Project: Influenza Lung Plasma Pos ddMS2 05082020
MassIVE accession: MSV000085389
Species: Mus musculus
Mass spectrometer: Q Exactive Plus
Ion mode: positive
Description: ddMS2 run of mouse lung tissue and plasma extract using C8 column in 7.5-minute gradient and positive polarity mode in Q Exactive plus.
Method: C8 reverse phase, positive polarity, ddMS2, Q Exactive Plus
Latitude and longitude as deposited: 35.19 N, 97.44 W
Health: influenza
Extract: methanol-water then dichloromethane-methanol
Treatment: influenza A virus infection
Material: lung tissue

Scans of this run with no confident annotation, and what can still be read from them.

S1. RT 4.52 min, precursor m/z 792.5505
57.071, 19 <C4H9+>
67.055, 18 <C5H7+>
69.071, 10 <C5H9+>
71.086, 11 <C5H11+>
79.055, 15 <C6H7+>
81.071, 16 <C6H9+>
86.097, 36 <C5H12N+>
91.055, 21 <C7H7+>
93.070, 12 <C7H9+>
95.086, 15 <C7H11+>
105.070, 10 <C8H9+>
125.000, 22 <C2H6O4P+>
184.074, 100 <C5H15NO4P+>
651.535, 82
Call: Best ion formula, uncertain: C45H79NO8P+. Class: Glycerophospholipids.

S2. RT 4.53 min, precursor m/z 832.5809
67.055, 11 <C5H7+>
71.074, 17
71.086, 9 <C5H11+>
79.055, 9 <C6H7+>
81.071, 9 <C6H9+>
86.097, 100 <C5H12N+>
91.055, 13 <C7H7+>
95.086, 13 <C7H11+>
125.000, 26
146.982, 51 <C2H5NaO4P+>
184.074, 99
649.517, 43
773.508, 31
832.574, 21
Call: Best ion formula, uncertain: C46H84NNaO8P+. Class: Glycerophospholipids.

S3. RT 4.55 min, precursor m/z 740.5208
55.055, 17 <C4H7+>
57.071, 34 <C4H9+>
67.055, 37 <C5H7+>
69.071, 19 <C5H9+>
71.086, 26 <C5H11+>
79.055, 22 <C6H7+>
81.070, 34 <C6H9+>
86.097, 41 <C5H12N+>
91.055, 31 <C7H7+>
95.086, 40 <C7H11+>
146.982, 34
313.275, 41 <C19H37O3+>
599.504, 100 <C39H67O4+>
681.484, 32
Call: Probably PE 36:4, C41H74NO8P, as [M+H]+.

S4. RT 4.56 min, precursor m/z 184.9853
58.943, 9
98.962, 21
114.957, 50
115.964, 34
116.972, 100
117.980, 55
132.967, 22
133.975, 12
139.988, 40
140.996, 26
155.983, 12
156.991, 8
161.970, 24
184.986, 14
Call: Likely inorganic or metal-containing ion.

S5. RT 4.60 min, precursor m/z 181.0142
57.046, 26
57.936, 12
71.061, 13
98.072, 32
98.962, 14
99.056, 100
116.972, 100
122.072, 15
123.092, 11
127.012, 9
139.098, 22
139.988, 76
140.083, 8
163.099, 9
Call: Likely inorganic or metal-containing ion. This scan alone may not settle the call.

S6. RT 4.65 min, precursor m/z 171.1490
55.055, 14 <C4H7+>
69.071, 4 <C5H9+>
72.045, 75 <C3H6NO+ loss of C6H13N>
83.086, 18 <C6H11+ loss of C3H8N2O>
84.045, 9 <C4H6NO+ loss of C5H13N>
89.072, 72 <C3H9N2O+ loss of C6H10>
92.050, 4 <C6H6N+ loss of C3H13NO>
93.053, 4
93.058, 6
94.061, 5
130.050, 4
130.159, 6
171.149, 100 <precursor>
Call: C9H19N2O+; most likely C9H18N2O as [M+H]+. No structure assigned.
Possible structures for C9H18N2O [M+H]+ (probability): 3-Cyclohexyl-1,1-dimethylurea, CN(C)C(=O)NC1CCCCC1, p=27% | none of these, p=73%

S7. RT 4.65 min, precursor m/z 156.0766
55.055, 10 <C4H7+>
58.066, 100 <C3H8N+ loss of C3H2N2O2>
69.045, 31 <C3H5N2+ loss of C3H5NO2>
72.081, 33 <C4H10N+ loss of C2N2O2>
81.046, 9 <C4H5N2+ loss of C2H5NO2>
83.050, 11 <C5H7O+ loss of CH3N3O>
84.056, 7 <C3H6N3+ loss of C3H4O2>
97.077, 6 <C5H9N2+ loss of CHNO2>
98.048, 66
110.060, 5
110.072, 32 <C5H8N3+ loss of CH2O2>
114.067, 14 <C4H8N3O+ loss of C2H2O>
139.074, 49 <C6H9N3O+•>
156.080, 37
Call: C6H10N3O2+; most likely C6H9N3O2 as [M+H]+. No structure assigned.
Possible structures for C6H9N3O2 [M+H]+ (probability): histidine, NC(Cc1c[nH]cn1)C(=O)O, p=36% | none of these, p=64%

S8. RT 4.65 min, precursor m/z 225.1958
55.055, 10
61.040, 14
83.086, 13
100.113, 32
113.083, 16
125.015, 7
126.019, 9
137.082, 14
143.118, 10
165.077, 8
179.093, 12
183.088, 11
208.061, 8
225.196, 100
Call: Dicyclohexylurea, O=C(NC1CCCCC1)NC1CCCCC1; C13H24N2O, [M+H]+. No standard was run.

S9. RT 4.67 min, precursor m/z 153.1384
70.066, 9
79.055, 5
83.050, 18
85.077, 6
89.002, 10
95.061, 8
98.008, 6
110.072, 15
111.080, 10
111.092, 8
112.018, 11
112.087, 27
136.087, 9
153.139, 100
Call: Best ion formula, uncertain: C9H17N2+. This scan alone may not settle the call.

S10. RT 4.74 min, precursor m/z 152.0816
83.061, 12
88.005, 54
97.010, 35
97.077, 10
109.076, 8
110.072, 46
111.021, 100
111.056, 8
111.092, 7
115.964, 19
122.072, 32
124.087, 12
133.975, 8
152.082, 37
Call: Composition C7H10N3O+; not identified further. This scan alone may not settle the call.

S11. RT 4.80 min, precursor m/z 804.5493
57.071, 17 <C4H9+>
67.055, 22 <C5H7+>
71.074, 20
79.055, 19 <C6H7+>
81.071, 19 <C6H9+>
86.097, 100 <C5H12N+>
91.055, 26 <C7H7+>
95.086, 20 <C7H11+>
105.070, 25 <C8H9+>
146.982, 77 <C2H5NaO4P+>
184.074, 35
621.485, 64
745.478, 45
804.553, 35 <precursor>
Call: A weak lead: PC 36:4, C44H80NO8P, [M+Na]+.

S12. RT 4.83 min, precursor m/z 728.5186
57.071, 38 <C4H9+>
67.055, 36 <C5H7+>
69.071, 23 <C5H9+>
71.086, 32 <C5H11+>
81.071, 36 <C6H9+>
86.097, 82 <C5H12N+>
95.086, 39 <C7H11+>
109.102, 19 <C8H13+>
146.982, 100 <C2H5NaO4P+>
337.274, 22 <C19H38NaO3+>
339.290, 49
545.455, 30 <C33H62NaO4+>
669.445, 44
728.523, 46 <precursor>
Call: C38H76NNaO8P+; most likely C38H76NO8P as [M+Na]+. No structure assigned. Class: Glycerophospholipids.

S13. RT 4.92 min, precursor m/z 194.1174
58.066, 25 <C3H8N+>
83.061, 6
107.049, 12 <C7H7O+ loss of C4H9NO>
110.072, 10
111.092, 7
112.088, 8
135.044, 89 <C8H7O2+ loss of C3H9N>
136.087, 21
151.099, 10
152.082, 6
152.119, 5
153.114, 8
177.113, 7
194.118, 100 <precursor>
Call: C11H16NO2+; most likely C11H15NO2 as [M+H]+. No structure assigned.

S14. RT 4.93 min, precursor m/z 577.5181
55.055, 16 <C4H7+>
57.071, 33 <C4H9+>
67.055, 29 <C5H7+>
69.071, 16 <C5H9+>
71.086, 20 <C5H11+>
81.071, 26 <C6H9+>
83.086, 16 <C6H11+>
85.102, 11 <C6H13+>
93.070, 9 <C7H9+>
95.086, 36 <C7H11+>
97.102, 11 <C7H13+>
109.102, 11 <C8H13+>
264.268, 8
577.518, 100 <precursor>
Call: Best ion formula, uncertain: C37H69O4+.

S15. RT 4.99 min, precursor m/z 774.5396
60.082, 5 <C3H10N+>
67.055, 13 <C5H7+>
79.055, 9 <C6H7+>
81.071, 9 <C6H9+>
86.097, 31 <C5H12N+>
91.055, 11 <C7H7+>
93.071, 10 <C7H9+>
95.086, 7 <C7H11+>
120.967, 8
125.000, 21 <C2H6O4P+>
164.009, 7
184.074, 100 <C5H15NO4P+>
385.274, 25
390.276, 6
Call: Composition C45H77NO7P+; not identified further. Class: Glycerophospholipids. This scan alone may not settle the call.

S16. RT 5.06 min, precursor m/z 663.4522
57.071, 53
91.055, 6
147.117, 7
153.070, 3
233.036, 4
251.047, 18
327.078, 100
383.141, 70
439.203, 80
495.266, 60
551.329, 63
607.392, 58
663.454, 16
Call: Losses from the precursor: C4H8 to 607.392. By mass alone: 147.117 C11H15+, 91.055 C7H7+, 57.071 C4H9+.

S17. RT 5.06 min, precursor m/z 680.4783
57.071, 49 <C4H9+>
91.055, 6 <C7H7+>
105.070, 3
147.117, 5 <C11H15+>
251.047, 15 <C12H12O4P+>
327.078, 100
383.141, 48
439.203, 68 <C26H32O4P+>
495.266, 70 <C30H40O4P+>
551.329, 21 <C34H48O4P+>
607.392, 54 <C38H56O4P+ loss of C4H11N>
663.455, 41 <C42H64O4P+ loss of NH3>
Call: Best ion formula, uncertain: C42H67NO4P+. Class: Organic phosphoric acids and derivatives.

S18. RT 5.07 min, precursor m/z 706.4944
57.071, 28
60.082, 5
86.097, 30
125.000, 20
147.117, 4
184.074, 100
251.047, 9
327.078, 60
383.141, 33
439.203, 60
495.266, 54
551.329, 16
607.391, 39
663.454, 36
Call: By mass alone: 86.097 C5H12N+, 60.082 C3H10N+, 57.071 C4H9+.

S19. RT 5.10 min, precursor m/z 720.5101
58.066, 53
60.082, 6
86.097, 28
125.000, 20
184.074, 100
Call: By mass alone: 86.097 C5H12N+, 60.082 C3H10N+, 58.066 C3H8N+.

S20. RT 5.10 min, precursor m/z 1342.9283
251.046, 5 <C5H17O7P2+>
327.078, 46
383.140, 20 <C15H29O7P2+>
439.203, 38
495.266, 64 <C23H45O7P2+>
551.328, 14
607.391, 31
663.454, 100
Call: Best ion formula, uncertain: C84H130NO8P2+. Class: Organic phosphoric acids and derivatives. This ion alone may not settle the call.

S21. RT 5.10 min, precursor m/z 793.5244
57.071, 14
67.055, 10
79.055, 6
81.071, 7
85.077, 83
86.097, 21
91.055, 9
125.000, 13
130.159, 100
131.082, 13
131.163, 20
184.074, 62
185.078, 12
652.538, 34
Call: By mass alone: 131.082 C5H11N2O2+, 130.159 C8H20N+, 91.055 C7H7+, 86.097 C5H12N+, 85.077 C4H9N2+, 81.071 C6H9+, 79.055 C6H7+, 67.055 C5H7+, 57.071 C4H9+.

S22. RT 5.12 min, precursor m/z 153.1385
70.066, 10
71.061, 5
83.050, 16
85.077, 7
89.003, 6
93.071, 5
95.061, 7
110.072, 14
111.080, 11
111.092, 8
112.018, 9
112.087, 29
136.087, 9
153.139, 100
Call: Best ion formula, uncertain: C9H17N2+. This scan alone may not settle the call.

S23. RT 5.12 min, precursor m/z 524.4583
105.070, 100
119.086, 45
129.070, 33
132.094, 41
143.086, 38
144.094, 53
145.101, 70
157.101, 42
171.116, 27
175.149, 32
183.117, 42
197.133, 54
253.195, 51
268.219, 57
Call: By mass alone: 157.101 C12H13+, 145.101 C11H13+, 143.086 C11H11+, 129.070 C10H9+, 119.086 C9H11+, 105.070 C8H9+.

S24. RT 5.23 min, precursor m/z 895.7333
67.055, 9 <C5H7+>
69.071, 8 <C5H9+>
79.055, 4 <C6H7+>
81.070, 12 <C6H9+>
83.086, 4 <C6H11+>
85.102, 4 <C6H13+>
93.070, 5 <C7H9+>
95.086, 9 <C7H11+>
97.102, 3 <C7H13+>
109.102, 5 <C8H13+>
319.224, 11 <C18H32NaO3+>
613.480, 4
639.497, 5 <C39H68NaO5+>
895.735, 100 <precursor>
Call: Best ion formula, uncertain: C55H100NaO7+.

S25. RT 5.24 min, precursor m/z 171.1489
55.055, 14 <C4H7+>
72.045, 71 <C3H6NO+ loss of C6H13N>
83.086, 21 <C6H11+ loss of C3H8N2O>
84.045, 7 <C4H6NO+ loss of C5H13N>
89.072, 77 <C3H9N2O+ loss of C6H10>
93.053, 2
93.058, 4
94.061, 3
130.050, 3
130.159, 3
171.149, 100 <precursor>
Call: C9H19N2O+; most likely C9H18N2O as [M+H]+. No structure assigned.
Possible structures for C9H18N2O [M+H]+ (probability): 3-Cyclohexyl-1,1-dimethylurea, CN(C)C(=O)NC1CCCCC1, p=27% | none of these, p=73%

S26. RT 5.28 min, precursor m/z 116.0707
57.071, 3
58.066, 5 <C3H8N+ loss of C2H2O2>
59.991, 5
60.045, 43 <C2H6NO+ loss of C3H4O>
70.066, 100 <C4H8N+ pyrrolinium (proline/pyrrolidine immonium)>
74.061, 4 <C3H8NO+ loss of C2H2O>
88.022, 7
88.076, 3
116.071, 18 <precursor>
Call: [M+H]+ of C5H9NO2, probably Proline, O=C(O)C1CCCN1. Class: Carboxylic acids and derivatives.
Possible structures for C5H9NO2 [M+H]+ (probability): Proline, O=C(O)C1CCCN1, p=85% | none of these, p=15%

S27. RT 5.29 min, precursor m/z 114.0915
54.035, 2 <C3H4N+ loss of C3H8O>
55.055, 3 <C4H7+ loss of C2H5NO>
68.050, 3 <C4H6N+ loss of C2H6O>
69.071, 7 <C5H9+ loss of CH3NO>
70.066, 3 <C4H8N+ loss of C2H4O>
72.082, 3 <C4H10N+ loss of C2H2O>
79.055, 7 <C6H7+ loss of H2O + NH3>
83.061, 6
84.058, 3
84.064, 21
96.081, 6 <C6H10N+ loss of H2O>
97.065, 3 <C6H9O+ loss of NH3>
97.077, 3
114.092, 100 <precursor>
Call: Composition C6H12NO+; not identified further.

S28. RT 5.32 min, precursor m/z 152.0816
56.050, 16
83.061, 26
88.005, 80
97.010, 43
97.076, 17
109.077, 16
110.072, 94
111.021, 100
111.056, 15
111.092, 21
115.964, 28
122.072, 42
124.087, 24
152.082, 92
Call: Composition C7H10N3O+; not identified further. This scan alone may not settle the call.

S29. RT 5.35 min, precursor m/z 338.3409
55.055, 29 <C4H7+>
57.071, 29 <C4H9+>
67.055, 15 <C5H7+>
69.071, 57 <C5H9+>
71.086, 20 <C5H11+>
81.071, 24 <C6H9+>
83.086, 34 <C6H11+>
93.070, 14 <C7H9+>
95.086, 19 <C7H11+>
97.102, 30 <C7H13+>
111.117, 13 <C8H15+>
303.305, 13 <C22H39+ loss of H2O + NH3>
321.315, 25
338.342, 100 <precursor>
Call: C22H44NO+; most likely C22H43NO as [M+H]+. No structure assigned. This scan alone may not settle the call.
